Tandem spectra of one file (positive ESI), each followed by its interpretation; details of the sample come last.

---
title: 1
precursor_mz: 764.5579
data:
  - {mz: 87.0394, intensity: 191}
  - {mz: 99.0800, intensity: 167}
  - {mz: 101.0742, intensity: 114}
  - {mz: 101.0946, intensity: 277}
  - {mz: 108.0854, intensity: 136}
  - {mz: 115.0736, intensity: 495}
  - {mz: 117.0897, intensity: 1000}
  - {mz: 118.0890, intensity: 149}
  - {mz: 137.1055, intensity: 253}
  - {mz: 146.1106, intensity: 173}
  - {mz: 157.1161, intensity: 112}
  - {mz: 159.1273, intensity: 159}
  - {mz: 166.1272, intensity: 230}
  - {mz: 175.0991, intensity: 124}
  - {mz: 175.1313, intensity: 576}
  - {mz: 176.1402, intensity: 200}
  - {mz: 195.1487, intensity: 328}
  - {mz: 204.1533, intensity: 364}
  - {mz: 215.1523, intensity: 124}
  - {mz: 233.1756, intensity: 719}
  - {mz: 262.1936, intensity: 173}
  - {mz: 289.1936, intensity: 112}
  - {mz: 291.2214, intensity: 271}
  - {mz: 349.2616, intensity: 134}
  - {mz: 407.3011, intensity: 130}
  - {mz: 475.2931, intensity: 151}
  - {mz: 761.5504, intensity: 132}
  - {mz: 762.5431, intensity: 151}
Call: A weak lead: PC O-36:6, C44H78NO7P, [M+H]+. This scan alone may not settle the call. RT 517 s.
Peak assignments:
  475.2931 = C28H44O4P+
  407.3011 = C24H41NO4+•
  289.1936 = C22H25+
  233.1756 = C15H23NO+•
  175.1313 = C9H19O3+
  117.0897 = C6H13O2+
  101.0946 = C6H13O+
  99.0800 = C6H11O+

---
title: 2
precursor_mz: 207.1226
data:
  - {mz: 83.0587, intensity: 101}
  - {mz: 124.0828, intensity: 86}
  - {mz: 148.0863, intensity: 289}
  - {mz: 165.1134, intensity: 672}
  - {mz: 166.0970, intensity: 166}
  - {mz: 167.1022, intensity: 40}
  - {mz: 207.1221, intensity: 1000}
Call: Likely formula C10H14N4O ([M+H]+, ion C10H15N4O+). RT 518 s.

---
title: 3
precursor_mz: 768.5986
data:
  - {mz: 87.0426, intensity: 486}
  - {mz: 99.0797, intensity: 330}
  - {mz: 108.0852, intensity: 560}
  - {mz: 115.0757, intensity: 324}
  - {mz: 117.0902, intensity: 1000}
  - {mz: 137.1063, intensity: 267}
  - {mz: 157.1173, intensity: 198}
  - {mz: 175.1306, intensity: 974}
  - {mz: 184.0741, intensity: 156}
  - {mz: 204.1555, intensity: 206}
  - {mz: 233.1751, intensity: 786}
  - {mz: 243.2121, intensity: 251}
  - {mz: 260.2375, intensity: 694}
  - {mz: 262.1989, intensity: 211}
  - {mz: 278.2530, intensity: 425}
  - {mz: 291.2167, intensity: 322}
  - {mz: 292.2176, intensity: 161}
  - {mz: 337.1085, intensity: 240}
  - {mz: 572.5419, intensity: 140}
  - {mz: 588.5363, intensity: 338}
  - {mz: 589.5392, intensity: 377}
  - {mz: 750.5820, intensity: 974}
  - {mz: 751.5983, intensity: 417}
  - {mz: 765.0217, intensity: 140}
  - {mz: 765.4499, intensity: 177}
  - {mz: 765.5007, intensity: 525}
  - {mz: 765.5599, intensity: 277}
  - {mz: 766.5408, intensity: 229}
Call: A weak lead: HexCer 38:3;O3, C44H81NO9, [M+H]+. RT 514 s.

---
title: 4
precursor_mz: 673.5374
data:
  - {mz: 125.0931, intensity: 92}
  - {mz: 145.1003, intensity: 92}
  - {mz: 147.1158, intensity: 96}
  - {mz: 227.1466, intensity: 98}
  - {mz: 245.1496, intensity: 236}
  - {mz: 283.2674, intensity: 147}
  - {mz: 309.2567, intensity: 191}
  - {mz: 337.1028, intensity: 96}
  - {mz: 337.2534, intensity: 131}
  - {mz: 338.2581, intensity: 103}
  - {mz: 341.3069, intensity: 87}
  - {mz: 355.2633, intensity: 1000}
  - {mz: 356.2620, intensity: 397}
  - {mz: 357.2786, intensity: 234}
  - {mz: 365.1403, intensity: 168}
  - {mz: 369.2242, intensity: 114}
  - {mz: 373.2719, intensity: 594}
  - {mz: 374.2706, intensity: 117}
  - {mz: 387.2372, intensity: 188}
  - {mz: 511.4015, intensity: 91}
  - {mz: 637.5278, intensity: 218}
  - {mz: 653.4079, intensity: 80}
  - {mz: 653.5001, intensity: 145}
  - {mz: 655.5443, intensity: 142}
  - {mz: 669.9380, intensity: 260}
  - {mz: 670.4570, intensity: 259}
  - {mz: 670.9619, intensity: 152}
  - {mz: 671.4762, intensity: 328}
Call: Ion formula C42H73O6+; adduct and structure open. This scan alone may not settle the call. RT 518 s.

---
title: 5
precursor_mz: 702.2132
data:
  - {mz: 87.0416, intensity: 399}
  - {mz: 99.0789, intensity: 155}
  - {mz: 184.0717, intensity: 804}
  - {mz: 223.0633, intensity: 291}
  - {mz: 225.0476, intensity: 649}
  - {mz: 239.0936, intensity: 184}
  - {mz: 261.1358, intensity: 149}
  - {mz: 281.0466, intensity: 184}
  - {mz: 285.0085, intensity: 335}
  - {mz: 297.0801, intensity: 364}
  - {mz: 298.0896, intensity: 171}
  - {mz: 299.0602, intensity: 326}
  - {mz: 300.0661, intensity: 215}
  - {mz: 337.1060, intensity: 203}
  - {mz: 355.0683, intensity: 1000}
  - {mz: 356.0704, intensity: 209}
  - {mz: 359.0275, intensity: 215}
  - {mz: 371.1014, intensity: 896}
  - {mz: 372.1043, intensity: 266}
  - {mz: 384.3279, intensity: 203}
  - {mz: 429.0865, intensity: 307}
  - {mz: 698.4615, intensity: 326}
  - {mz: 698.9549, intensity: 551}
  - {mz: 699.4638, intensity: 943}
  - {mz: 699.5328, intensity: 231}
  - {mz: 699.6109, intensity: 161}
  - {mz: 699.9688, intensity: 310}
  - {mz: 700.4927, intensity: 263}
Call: Reads as siloxane background ion. This scan alone may not settle the call. RT 516 s.

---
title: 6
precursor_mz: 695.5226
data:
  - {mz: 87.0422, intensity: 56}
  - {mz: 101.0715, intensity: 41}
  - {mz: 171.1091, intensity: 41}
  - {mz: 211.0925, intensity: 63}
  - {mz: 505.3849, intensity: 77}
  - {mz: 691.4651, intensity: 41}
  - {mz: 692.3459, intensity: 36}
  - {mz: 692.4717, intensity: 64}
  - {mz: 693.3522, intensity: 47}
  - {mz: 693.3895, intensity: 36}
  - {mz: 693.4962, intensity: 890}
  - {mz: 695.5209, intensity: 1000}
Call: Ion formula C42H72NaO6+; adduct and structure open. This ion alone may not settle the call. RT 518 s.

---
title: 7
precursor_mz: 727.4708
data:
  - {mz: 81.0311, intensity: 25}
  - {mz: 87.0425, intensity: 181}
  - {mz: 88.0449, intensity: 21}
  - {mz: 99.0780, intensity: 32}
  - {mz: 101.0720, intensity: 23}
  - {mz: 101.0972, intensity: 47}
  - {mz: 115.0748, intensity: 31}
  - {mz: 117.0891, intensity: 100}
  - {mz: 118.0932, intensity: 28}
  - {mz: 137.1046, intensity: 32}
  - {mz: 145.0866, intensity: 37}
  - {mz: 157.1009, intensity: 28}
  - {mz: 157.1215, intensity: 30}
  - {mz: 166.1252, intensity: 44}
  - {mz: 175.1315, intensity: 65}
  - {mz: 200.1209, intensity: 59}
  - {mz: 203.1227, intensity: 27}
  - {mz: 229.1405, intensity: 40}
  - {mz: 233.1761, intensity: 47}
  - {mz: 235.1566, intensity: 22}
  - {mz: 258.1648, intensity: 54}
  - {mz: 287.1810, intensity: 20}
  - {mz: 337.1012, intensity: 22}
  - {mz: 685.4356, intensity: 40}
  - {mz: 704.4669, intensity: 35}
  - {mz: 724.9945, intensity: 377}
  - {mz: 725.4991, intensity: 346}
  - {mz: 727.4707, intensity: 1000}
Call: By mass alone: 157.1215 C9H17O2+, 157.1009 C12H13+, 115.0748 C6H11O2+. RT 517 s.

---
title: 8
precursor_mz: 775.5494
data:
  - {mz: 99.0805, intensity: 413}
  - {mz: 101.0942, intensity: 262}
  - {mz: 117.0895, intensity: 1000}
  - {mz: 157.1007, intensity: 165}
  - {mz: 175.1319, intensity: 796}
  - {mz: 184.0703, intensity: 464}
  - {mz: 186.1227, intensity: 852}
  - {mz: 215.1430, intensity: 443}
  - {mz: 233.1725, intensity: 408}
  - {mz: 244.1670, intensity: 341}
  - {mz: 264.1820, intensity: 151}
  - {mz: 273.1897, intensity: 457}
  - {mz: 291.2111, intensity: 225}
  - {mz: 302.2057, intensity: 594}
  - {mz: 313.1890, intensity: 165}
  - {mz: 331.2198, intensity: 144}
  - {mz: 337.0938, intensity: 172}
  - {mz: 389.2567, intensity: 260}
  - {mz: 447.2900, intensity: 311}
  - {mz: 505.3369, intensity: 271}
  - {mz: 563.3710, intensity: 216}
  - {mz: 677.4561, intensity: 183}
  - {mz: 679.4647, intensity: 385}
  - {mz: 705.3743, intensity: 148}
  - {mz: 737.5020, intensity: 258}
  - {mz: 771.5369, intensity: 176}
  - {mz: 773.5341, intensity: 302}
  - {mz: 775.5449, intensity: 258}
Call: By mass alone: 157.1007 C12H13+, 99.0805 C6H11O+. RT 513 s.

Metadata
Species: Homo sapiens
Mass spectrometer: maXis
Preparation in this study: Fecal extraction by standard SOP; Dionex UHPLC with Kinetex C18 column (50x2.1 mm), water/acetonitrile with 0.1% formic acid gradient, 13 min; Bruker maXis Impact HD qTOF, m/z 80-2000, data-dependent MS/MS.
Material: feces
Dataset: Danone fermentation study
Tags: fecal, fermentation, fermented foods
